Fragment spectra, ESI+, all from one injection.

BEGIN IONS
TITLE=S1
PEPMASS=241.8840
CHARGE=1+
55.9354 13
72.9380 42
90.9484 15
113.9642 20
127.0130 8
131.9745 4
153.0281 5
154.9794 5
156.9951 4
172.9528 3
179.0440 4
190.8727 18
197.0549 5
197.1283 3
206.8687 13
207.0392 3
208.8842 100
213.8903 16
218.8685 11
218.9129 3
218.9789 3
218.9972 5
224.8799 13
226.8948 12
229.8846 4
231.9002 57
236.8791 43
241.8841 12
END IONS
Likely inorganic or metal-containing ion. Elutes at 17 s.

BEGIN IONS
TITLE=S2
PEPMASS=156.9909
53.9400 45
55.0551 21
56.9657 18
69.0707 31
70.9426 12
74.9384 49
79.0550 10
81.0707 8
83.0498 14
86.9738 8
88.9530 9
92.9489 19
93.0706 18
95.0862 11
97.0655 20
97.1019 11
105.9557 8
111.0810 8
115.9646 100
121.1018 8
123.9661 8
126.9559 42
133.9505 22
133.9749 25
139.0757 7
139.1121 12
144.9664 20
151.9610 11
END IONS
Likely inorganic or metal-containing ion. Elutes at 51 s.

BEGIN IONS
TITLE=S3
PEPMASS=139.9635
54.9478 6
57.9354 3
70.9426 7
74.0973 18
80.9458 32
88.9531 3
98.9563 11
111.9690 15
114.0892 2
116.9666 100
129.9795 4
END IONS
Likely inorganic or metal-containing ion. Elutes at 104 s.

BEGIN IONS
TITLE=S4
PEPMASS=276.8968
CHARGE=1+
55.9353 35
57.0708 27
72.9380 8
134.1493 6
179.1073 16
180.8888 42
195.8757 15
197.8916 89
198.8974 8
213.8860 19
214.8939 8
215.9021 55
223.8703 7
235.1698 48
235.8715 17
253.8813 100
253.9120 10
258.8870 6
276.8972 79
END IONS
Likely inorganic or metal-containing ion. Elutes at 107 s.

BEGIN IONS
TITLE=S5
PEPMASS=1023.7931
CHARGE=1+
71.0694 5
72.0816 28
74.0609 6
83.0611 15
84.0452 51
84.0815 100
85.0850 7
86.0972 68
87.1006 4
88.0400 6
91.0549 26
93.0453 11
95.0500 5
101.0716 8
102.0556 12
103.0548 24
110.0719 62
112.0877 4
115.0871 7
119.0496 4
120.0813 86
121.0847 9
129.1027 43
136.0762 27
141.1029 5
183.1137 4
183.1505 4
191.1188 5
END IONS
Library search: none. Formula: undetermined. Low-mass fragments fit 136.0762 C8H10NO+, 129.1027 C6H13N2O+, 120.0813 C8H10N+, 115.0871 C5H11N2O+, 110.0719 C5H8N3+, 103.0548 C8H7+, 102.0556 C4H8NO2+, 101.0716 C4H9N2O+, 93.0453 C5H5N2+, 91.0549 C7H7+, 88.0400 C3H6NO2+, 86.0972 C5H12N+, 84.0815 C5H10N+, 84.0452 C4H6NO+, 83.0611 C4H7N2+, 74.0609 C3H8NO+, 72.0816 C4H10N+. Elutes at 148 s.

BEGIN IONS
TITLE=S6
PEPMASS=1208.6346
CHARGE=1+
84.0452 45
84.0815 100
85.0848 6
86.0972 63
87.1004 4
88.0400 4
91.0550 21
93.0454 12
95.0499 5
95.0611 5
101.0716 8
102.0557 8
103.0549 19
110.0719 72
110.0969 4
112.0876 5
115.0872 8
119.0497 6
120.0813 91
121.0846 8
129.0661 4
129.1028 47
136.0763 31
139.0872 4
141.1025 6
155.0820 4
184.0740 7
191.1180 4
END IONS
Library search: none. Formula: undetermined. Low-mass fragments fit 136.0763 C8H10NO+, 129.1028 C6H13N2O+, 120.0813 C8H10N+, 115.0872 C5H11N2O+, 112.0876 C5H10N3+, 110.0719 C5H8N3+, 103.0549 C8H7+, 102.0557 C4H8NO2+, 101.0716 C4H9N2O+, 95.0499 C6H7O+, 93.0454 C5H5N2+, 91.0550 C7H7+, 86.0972 C5H12N+, 84.0815 C5H10N+, 84.0452 C4H6NO+. Elutes at 149 s.

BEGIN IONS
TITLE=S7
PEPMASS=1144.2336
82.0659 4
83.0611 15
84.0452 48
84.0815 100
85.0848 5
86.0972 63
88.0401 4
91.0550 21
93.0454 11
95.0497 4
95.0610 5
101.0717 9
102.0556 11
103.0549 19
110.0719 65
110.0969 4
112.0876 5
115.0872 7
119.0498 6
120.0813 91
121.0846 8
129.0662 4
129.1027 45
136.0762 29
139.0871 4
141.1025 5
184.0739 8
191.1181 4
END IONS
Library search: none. Formula: undetermined. Low-mass fragments fit 136.0762 C8H10NO+, 129.1027 C6H13N2O+, 120.0813 C8H10N+, 115.0872 C5H11N2O+, 110.0719 C5H8N3+, 103.0549 C8H7+, 102.0556 C4H8NO2+, 101.0717 C4H9N2O+, 95.0610 C5H7N2+, 93.0454 C5H5N2+, 91.0550 C7H7+, 86.0972 C5H12N+, 84.0815 C5H10N+, 84.0452 C4H6NO+, 83.0611 C4H7N2+. Elutes at 149 s.

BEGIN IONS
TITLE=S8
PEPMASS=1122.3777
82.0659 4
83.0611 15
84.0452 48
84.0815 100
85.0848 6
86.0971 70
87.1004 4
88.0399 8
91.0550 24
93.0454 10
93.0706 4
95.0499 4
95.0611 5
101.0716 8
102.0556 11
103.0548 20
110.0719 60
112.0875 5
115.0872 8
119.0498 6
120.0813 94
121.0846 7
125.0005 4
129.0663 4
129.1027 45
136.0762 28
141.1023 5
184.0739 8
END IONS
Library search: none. Formula: undetermined. Low-mass fragments fit 136.0762 C8H10NO+, 129.1027 C6H13N2O+, 120.0813 C8H10N+, 115.0872 C5H11N2O+, 112.0875 C5H10N3+, 110.0719 C5H8N3+, 103.0548 C8H7+, 102.0556 C4H8NO2+, 101.0716 C4H9N2O+, 95.0611 C5H7N2+, 93.0454 C5H5N2+, 91.0550 C7H7+, 88.0399 C3H6NO2+, 86.0971 C5H12N+, 84.0815 C5H10N+, 84.0452 C4H6NO+, 83.0611 C4H7N2+. Elutes at 149 s.

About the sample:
Acquired on: Q Exactive Plus
Method: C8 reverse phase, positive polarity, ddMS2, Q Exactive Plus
Run type: blank
Title: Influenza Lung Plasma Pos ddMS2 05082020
